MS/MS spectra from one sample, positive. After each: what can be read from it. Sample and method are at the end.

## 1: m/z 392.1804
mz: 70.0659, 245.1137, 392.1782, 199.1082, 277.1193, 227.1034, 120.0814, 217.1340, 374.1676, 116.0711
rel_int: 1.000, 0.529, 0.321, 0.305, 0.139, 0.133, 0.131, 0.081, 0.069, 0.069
ion: C4H8N+, C10H17N2O5+, -, C9H15N2O3+, C14H17N2O4+, C10H15N2O4+, C8H10N+, C13H17N2O+, -, C5H10NO2+
Annotation: Likely formula C19H25N3O6 ([M+H]+, ion C19H26N3O6+). Retention time: 434 s.
Ranked candidates for C19H25N3O6 [M+H]+: 9% Pro-Phe-Glu, O=C(O)CCC(NC(=O)C(Cc1ccccc1)NC(=O)C1CCCN1)C(=O)O | 9% Pro-Glu-Phe, O=C(O)CCC(NC(=O)C1CCCN1)C(=O)NC(Cc1ccccc1)C(=O)O | 3% COC(=O)C(CC(=O)O)NC(=O)C1CCCN1C(=O)C(N)Cc1ccccc1 (in silico) | 79% something else

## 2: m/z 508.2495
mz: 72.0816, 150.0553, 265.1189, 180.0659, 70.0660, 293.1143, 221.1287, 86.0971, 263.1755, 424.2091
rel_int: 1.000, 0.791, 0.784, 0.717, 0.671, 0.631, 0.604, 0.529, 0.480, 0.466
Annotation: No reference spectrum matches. No formula scored well. Fragments with one fitting formula: 86.0971 C5H12N+, 72.0816 C4H10N+, 70.0660 C4H8N+. Possible markers: 86.0971 (leucine or isoleucine immonium), 70.0660 (proline immonium). Retention time: 434 s.

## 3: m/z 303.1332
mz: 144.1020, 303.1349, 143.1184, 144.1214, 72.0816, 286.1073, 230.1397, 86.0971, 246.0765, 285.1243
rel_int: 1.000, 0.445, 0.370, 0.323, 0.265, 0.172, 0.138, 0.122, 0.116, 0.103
ion: C7H14NO2+, C16H19N2O4+ (precursor), -, -, C4H10N+, -, -, C5H12N+, C13H12NO4+, C16H17N2O3+
Annotation: Tentative composition C16H19N2O4+. Retention time: 434 s.

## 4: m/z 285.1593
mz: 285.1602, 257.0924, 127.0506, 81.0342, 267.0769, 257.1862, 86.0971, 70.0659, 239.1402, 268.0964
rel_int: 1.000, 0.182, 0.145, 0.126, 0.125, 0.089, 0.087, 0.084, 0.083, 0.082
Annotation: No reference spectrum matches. No formula scored well. Fragments with one fitting formula: 127.0506 C5H7N2O2+, 86.0971 C5H12N+, 81.0342 C5H5O+, 70.0659 C4H8N+. Possible markers: 86.0971 (leucine or isoleucine immonium), 70.0659 (proline immonium). Retention time: 434 s.

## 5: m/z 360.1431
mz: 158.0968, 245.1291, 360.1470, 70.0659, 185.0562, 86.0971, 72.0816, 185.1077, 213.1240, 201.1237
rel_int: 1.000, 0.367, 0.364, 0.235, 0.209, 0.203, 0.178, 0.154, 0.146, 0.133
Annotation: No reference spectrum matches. No formula scored well. Fragments with one fitting formula: 158.0968 C11H12N+, 86.0971 C5H12N+, 72.0816 C4H10N+, 70.0659 C4H8N+. Possible markers: 86.0971 (leucine or isoleucine immonium), 70.0659 (proline immonium). Retention time: 434 s.

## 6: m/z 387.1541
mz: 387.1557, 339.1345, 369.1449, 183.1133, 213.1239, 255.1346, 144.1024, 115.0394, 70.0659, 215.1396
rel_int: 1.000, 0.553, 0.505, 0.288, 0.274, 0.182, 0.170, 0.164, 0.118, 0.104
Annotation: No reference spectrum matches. No formula scored well. Mass differences fit H2O to 369.1449. Fragments with one fitting formula: 144.1024 C7H14NO2+, 115.0394 C5H7O3+, 70.0659 C4H8N+. Possible markers: 70.0659 (proline immonium). Retention time: 434 s.

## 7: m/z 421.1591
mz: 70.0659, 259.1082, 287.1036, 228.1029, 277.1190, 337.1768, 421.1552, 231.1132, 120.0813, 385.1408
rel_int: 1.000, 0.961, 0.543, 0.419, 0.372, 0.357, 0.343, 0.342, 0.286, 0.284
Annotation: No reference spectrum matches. No formula scored well. Mass differences fit 2 H2O to 385.1408, C6H10O5 to 259.1082. Fragments with one fitting formula: 120.0813 C8H10N+, 70.0659 C4H8N+. Possible markers: 120.0813 (phenylalanine immonium), 70.0659 (proline immonium). Retention time: 434 s.

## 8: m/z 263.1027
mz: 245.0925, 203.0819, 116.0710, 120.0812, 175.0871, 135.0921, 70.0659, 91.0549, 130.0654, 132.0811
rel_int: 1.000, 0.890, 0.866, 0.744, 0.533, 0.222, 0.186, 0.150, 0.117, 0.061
ion: C13H13N2O3+, C11H11N2O2+, C5H10NO2+, C8H10N+, C10H11N2O+, C8H11N2+, C4H8N+, C7H7+, C9H8N+, C9H10N+
Annotation: Tentatively O=C(O)CC1NC(=O)C(Cc2ccccc2)NC1=O or a related isomer (C13H14N2O4, [M+H]+). Retention time: 435 s.
Ranked candidates for C13H14N2O4 [M+H]+: 66% O=C(O)CC1NC(=O)C(Cc2ccccc2)NC1=O | 6% 6-amino-3-benzyl-1,4-oxazocane-2,5,8-trione, NC1CC(=O)OC(=O)C(Cc2ccccc2)NC1=O | 28% something else

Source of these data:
Source given for the study: cereal vinegar sediment (food)
MS platform: Q Exactive HF-X
Sample metadata: method: positive mode, HSS T3, Q Exactive HF-X; extract: 80% methanol; material: cereal vinegar sediment
Project: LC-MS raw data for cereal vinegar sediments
Keywords: cereal vinegar sediment, LC-MS
